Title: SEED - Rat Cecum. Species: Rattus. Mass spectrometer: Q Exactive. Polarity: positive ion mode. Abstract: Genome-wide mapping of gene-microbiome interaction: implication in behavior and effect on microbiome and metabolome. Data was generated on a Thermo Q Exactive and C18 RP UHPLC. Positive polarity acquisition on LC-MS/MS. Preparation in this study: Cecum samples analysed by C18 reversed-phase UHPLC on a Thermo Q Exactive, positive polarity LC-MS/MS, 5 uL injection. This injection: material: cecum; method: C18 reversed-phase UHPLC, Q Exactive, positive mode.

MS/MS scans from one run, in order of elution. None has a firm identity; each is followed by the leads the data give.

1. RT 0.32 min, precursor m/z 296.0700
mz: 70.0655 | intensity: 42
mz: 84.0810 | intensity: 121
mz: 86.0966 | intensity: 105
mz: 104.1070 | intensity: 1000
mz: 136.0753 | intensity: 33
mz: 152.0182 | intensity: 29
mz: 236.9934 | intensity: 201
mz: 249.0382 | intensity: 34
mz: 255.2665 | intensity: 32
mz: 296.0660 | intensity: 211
Tentative formulas, best first: C12H14N3O4S+ (68% of fragment height). The first would be C12H13N3O4S as [M+H]+. If C12H14N3O4S+: main product ions: 84.0810 C5H10N+, 70.0655 C4H8N+.

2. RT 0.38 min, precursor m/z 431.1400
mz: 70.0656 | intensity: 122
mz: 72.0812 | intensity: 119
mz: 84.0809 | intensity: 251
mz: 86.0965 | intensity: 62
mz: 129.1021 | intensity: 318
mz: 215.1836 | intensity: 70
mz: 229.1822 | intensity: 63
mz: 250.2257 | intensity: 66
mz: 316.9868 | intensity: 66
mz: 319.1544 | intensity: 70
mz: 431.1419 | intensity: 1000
Low-mass fragments fit 129.1021 C6H13N2O+, 86.0965 C5H12N+, 84.0809 C5H10N+, 72.0812 C4H10N+, 70.0656 C4H8N+. Tentative formulas, best first: C19H28ClN2O5S+ (76% of fragment height).

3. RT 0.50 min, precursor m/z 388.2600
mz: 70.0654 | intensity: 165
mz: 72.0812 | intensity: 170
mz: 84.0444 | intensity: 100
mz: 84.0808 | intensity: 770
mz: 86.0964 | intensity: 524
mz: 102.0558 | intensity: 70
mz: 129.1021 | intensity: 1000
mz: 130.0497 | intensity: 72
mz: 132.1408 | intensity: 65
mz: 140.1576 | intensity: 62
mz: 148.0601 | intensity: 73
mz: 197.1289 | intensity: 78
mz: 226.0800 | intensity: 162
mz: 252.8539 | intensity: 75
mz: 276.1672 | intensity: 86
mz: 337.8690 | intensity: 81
Low-mass fragments fit 130.0497 C5H8NO3+, 129.1021 C6H13N2O+, 86.0964 C5H12N+, 84.0808 C5H10N+, 84.0444 C4H6NO+, 72.0812 C4H10N+, 70.0654 C4H8N+. Tentative formulas, best first: C22H34N3O3+ (65% of fragment height).

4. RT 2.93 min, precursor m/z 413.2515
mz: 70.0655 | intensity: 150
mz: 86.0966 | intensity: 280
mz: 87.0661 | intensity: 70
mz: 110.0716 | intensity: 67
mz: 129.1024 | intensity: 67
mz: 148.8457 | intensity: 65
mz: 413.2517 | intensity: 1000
Low-mass fragments fit 129.1024 C6H13N2O+, 110.0716 C5H8N3+, 86.0966 C5H12N+, 70.0655 C4H8N+.
